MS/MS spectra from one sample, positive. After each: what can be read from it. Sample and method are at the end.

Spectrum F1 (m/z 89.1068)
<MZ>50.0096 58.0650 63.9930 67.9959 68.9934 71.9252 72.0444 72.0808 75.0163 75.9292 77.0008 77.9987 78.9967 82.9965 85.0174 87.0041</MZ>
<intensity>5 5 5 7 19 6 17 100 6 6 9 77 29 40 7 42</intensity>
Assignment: Ion C4H13N2+, likely [M+H]+ of C4H12N2; structure open. Much of the strong signal is not assigned to this ion. Retention time: 503 s.

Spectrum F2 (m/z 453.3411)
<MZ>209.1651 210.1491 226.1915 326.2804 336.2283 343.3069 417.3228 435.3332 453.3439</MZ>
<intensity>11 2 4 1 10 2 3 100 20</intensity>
<ann>"C12H21N2O+" "" "C12H24N3O+" "" "C18H30N3O3+" "" "" "C24H43N4O3+ loss of H2O" "C24H45N4O4+ precursor"</ann>
Assignment: [M+H]+ of C24H44N4O4; best candidate, uncertain: O=C1CCCCC(=O)NCCCCCCNC(=O)CCCCC(=O)NCCCCCCN1. Class: Lactams. Retention time: 494 s.
Candidates for C24H44N4O4 [M+H]+, with the chance of each: 64% O=C1CCCCC(=O)NCCCCCCNC(=O)CCCCC(=O)NCCCCCCN1 | 8% O=C1CCCCCNC(=O)CCCCCNC(=O)CCCCCNC(=O)CCCCCN1 | 28% other

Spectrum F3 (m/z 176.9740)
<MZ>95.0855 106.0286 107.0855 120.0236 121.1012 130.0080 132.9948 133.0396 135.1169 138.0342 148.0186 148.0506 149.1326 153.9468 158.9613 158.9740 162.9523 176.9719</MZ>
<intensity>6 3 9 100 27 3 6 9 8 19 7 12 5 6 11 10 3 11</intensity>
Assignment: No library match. Formula: undetermined. Retention time: 554 s.

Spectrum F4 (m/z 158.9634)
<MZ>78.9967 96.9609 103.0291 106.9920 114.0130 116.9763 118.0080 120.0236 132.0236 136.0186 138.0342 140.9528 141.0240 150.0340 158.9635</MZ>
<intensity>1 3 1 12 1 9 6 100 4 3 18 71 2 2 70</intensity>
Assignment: Reads as inorganic or metal-containing ion. This scan alone may not settle the call. Retention time: 512 s.

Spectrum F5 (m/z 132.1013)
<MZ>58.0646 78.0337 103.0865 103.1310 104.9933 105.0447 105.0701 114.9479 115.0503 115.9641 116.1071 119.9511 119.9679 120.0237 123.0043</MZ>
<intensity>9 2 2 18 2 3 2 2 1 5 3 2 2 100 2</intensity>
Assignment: Tentative composition C6H14NO2+. Much of the strong signal is not assigned to this ion. Retention time: 501 s.

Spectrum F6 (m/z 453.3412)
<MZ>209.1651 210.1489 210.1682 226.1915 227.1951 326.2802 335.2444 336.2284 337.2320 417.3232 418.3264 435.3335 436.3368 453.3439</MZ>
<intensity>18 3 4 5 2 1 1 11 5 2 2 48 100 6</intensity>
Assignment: Ion formula C24H45N4O4+; adduct and structure open. Retention time: 272 s.

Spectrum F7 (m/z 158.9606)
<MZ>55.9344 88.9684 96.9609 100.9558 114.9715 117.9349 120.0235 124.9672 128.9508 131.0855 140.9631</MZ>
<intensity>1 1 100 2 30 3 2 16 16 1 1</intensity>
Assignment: Reads as inorganic or metal-containing ion. Retention time: 285 s.

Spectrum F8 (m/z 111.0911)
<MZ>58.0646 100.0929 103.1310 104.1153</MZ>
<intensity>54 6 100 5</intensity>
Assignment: Tentative composition C6H11N2+. Much of the strong signal is not assigned to this ion. Retention time: 500 s.

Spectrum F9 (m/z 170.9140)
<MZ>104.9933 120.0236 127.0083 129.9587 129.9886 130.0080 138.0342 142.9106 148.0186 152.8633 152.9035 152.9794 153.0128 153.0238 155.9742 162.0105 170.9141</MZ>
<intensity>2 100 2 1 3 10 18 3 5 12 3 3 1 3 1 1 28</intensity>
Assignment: Reads as inorganic or metal-containing ion. This scan alone may not settle the call. Retention time: 534 s.

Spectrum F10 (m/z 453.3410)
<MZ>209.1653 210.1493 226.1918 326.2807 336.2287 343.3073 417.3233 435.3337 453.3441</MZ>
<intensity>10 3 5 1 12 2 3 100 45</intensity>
<ann>"C12H21N2O+" "" "C12H24N3O+" "" "C18H30N3O3+" "" "" "C24H43N4O3+ loss of H2O" "C24H45N4O4+ precursor"</ann>
Assignment: [M+H]+ of C24H44N4O4; best candidate, uncertain: O=C1CCCCC(=O)NCCCCCCNC(=O)CCCCC(=O)NCCCCCCN1. Class: Lactams. Retention time: 309 s.
Candidates for C24H44N4O4 [M+H]+, with the chance of each: 64% O=C1CCCCC(=O)NCCCCCCNC(=O)CCCCC(=O)NCCCCCCN1 | 8% O=C1CCCCCNC(=O)CCCCCNC(=O)CCCCCNC(=O)CCCCCN1 | 28% other

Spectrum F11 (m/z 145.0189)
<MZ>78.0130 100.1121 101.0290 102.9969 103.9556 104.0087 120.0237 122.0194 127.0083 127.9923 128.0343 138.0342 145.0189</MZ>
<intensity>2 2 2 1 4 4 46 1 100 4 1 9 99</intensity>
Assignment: Likely aluminium adduct ion: AlC3H6N2O3+. Retention time: 542 s.

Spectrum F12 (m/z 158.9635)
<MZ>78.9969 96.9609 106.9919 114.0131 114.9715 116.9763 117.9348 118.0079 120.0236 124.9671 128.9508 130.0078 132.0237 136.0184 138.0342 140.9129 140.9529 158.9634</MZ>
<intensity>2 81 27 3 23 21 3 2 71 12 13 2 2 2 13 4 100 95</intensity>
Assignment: Reads as inorganic or metal-containing ion. Retention time: 546 s.

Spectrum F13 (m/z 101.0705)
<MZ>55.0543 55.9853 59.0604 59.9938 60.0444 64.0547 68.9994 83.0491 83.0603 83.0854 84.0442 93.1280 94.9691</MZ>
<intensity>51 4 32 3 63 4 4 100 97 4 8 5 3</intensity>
<ann>"" "" "C2H7N2+ loss of C2H2O" "" "C2H6NO+ loss of C2H3N" "" "" "" "C4H7N2+ loss of H2O" "" "C4H6NO+ loss of NH3" "" ""</ann>
Assignment: Tentative composition C4H9N2O+. Retention time: 303 s.

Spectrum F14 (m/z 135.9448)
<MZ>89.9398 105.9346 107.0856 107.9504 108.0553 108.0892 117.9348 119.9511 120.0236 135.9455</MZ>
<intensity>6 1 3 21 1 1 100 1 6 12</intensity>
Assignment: Reads as inorganic or metal-containing ion. Retention time: 259 s.

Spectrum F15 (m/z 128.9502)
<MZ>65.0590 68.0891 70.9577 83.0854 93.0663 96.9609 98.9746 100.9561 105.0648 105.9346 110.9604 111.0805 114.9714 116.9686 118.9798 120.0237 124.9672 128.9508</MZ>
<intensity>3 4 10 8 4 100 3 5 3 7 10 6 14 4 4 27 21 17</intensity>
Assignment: Reads as inorganic or metal-containing ion. Retention time: 295 s.

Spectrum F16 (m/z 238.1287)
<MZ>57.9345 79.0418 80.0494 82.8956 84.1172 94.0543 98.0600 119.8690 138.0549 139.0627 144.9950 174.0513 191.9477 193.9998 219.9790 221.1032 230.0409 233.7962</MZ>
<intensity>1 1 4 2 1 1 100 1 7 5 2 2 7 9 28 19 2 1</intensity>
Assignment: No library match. Formula candidates: C9H20NO6+, score 0.74. Losses from the precursor: NH3 to 221.1032. Retention time: 482 s.

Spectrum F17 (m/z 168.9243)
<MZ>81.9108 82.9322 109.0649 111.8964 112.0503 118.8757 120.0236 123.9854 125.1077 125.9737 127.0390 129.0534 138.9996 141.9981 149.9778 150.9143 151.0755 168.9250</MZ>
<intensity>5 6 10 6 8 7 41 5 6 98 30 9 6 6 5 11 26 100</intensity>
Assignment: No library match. Formula: undetermined. Losses from the precursor: H2O to 150.9143. Retention time: 267 s.

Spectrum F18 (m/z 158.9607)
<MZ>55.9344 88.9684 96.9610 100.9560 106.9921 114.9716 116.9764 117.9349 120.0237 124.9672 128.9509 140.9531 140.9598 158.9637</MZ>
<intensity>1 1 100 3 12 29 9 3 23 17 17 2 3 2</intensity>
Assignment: Reads as inorganic or metal-containing ion. Retention time: 320 s.

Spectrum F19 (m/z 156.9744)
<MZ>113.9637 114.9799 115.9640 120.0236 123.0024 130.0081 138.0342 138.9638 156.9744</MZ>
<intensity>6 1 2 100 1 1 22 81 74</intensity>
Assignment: Reads as inorganic or metal-containing ion. This scan alone may not settle the call. Retention time: 508 s.

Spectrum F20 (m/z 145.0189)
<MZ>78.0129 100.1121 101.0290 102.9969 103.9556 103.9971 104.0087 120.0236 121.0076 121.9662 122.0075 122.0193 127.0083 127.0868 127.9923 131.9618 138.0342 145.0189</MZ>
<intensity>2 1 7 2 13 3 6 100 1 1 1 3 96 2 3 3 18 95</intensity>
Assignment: Likely aluminium adduct ion: AlC3H6N2O3+. Retention time: 509 s.

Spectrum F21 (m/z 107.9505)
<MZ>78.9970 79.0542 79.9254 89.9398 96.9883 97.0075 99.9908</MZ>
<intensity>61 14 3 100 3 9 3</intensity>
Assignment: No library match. Formula: undetermined. Losses from the precursor: H2O to 89.9398. Retention time: 530 s.

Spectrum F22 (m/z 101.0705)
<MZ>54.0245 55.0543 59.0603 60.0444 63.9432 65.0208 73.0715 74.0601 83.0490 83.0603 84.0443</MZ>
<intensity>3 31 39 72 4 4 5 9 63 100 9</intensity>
<ann>"" "" "C2H7N2+ loss of C2H2O" "C2H6NO+ loss of C2H3N" "" "" "" "C3H8NO+ loss of HCN" "" "C4H7N2+ loss of H2O" "C4H6NO+ loss of NH3"</ann>
Assignment: Tentative composition C4H9N2O+. Retention time: 269 s.

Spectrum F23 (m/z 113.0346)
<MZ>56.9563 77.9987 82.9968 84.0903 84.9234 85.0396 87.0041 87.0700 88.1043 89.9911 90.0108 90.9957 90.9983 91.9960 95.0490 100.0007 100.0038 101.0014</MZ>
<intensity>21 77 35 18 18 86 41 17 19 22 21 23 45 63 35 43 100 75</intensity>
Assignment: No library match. Formula: undetermined. Losses from the precursor: CO to 85.0396, H2O + NH3 to 77.9987. Small ions: 85.0396 C3H5N2O+. Retention time: 553 s.

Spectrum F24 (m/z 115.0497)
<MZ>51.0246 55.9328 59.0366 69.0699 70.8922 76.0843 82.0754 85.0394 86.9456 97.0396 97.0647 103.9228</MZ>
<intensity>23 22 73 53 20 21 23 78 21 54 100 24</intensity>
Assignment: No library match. Formula: undetermined. Losses from the precursor: H2O to 97.0396, CH2O to 85.0394. Small ions: 97.0396 C4H5N2O+, 85.0394 C3H5N2O+. Retention time: 314 s.

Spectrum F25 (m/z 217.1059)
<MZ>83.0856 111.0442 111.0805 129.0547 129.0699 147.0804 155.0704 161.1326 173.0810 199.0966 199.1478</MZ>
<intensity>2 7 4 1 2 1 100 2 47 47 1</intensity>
<ann>"" "C6H7O2+" "C7H11O+" "" "" "" "C8H11O3+ loss of C2H6O2" "" "C8H13O4+ loss of C2H4O" "C10H15O4+ loss of H2O" ""</ann>
Assignment: Tentative composition C10H17O5+. The call may need more than this one scan. Retention time: 296 s.
Candidates, with the chance of each: 27% Lactone G (AA-DEG), O=C1CCCCC(=O)OCCOCCO1 as [M+H]+ | 7% bis(2-hydroxyethyl) hexanedioate, O=C(CCCCC(=O)OCCO)OCCO as [M+H-H2O]+ | 7% 6-[2-(2-hydroxyethoxy)ethoxy]-6-oxohexanoic acid, O=C(O)CCCCC(=O)OCCOCCO as [M+H-H2O]+ | 59% other

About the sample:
Source given for the study: environmental samples
Mass spectrometer: LTQ Orbitrap Velos Pro
Setting: Alex Branch stream
Health: hydraulic fracturing impacted
Microcosm type: biotic
Time: day 14
Treatment: DBNPA biocide
Material: stream water
Project: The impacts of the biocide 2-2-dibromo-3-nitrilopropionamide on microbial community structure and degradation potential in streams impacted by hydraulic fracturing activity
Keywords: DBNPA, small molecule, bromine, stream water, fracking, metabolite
